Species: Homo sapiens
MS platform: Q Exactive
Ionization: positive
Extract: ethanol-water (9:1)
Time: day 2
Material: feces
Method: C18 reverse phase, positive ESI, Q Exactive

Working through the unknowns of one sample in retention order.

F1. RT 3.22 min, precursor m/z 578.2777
79.0544|8 C6H7+,
81.0701|17 C6H9+,
83.0493|13 C5H7O+,
91.0544|9 C7H7+,
93.0699|8 C7H9+,
95.0492|75 C6H7O+,
95.0857|7 C7H11+,
105.0700|7 C8H9+,
107.0856|7 C8H11+,
117.0699|23 C9H9+,
119.0857|9 C9H11+,
121.0649|10 C8H9O+,
125.0961|13 C8H13O+,
126.0221|11,
129.0698|8 C10H9+,
131.0856|18 C10H11+,
143.0856|93 C11H11+,
144.0891|12,
147.0806|12 C10H11O+,
155.0856|12 C12H11+,
157.1013|12 C12H13+,
159.1170|37 C12H15+,
183.1168|24 C14H15+,
201.1274|100 C14H17O+,
202.1308|18,
261.1483|23 C16H21O3+,
321.1694|10 C18H25O5+,
381.1919|7 C20H29O7+
Likely formula C26H40O13 ([M+NH4]+, ion C26H44NO13+).

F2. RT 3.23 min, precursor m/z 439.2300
81.0700|16 C6H9+,
83.0857|13 C6H11+,
89.0598|14 C4H9O2+,
93.0700|23 C7H9+,
95.0856|26 C7H11+,
97.0648|12 C6H9O+,
99.0442|19 C5H7O2+,
103.0390|21 C4H7O3+,
107.0856|22 C8H11+,
109.0648|15 C7H9O+,
109.1013|15 C8H13+,
111.0804|15 C7H11O+,
119.0854|16 C9H11+,
121.1011|16,
123.0804|14 C8H11O+,
125.0962|19 C8H13O+,
127.0751|12 C7H11O2+,
133.1010|15 C10H13+,
135.1169|14 C10H15+,
145.1012|12 C11H13+,
149.0961|15 C10H13O+,
153.0911|11 C9H13O2+,
163.1117|19 C11H15O+,
165.0909|11 C10H13O2+,
197.1535|50 C12H21O2+,
213.1118|12 C11H17O4+,
227.1273|14 C12H19O4+,
439.2294|100 precursor
Likely formula C21H36O8 ([M+Na]+, ion C21H36NaO8+). A better scan would help confirm this.

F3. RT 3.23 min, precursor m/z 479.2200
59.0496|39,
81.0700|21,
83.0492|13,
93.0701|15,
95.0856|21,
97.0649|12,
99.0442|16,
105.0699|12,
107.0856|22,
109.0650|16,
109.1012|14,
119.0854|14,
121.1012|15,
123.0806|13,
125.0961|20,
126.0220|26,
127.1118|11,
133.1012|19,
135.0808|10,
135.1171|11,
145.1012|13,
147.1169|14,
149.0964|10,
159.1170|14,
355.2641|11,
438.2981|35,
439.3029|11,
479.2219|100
Small ions: 159.1170 C12H15+, 147.1169 C11H15+, 145.1012 C11H13+, 135.1171 C10H15+, 133.1012 C10H13+, 119.0854 C9H11+, 109.1012 C8H13+, 107.0856 C8H11+, 105.0699 C8H9+, 95.0856 C7H11+, 93.0701 C7H9+, 81.0700 C6H9+, 59.0496 C3H7O+.
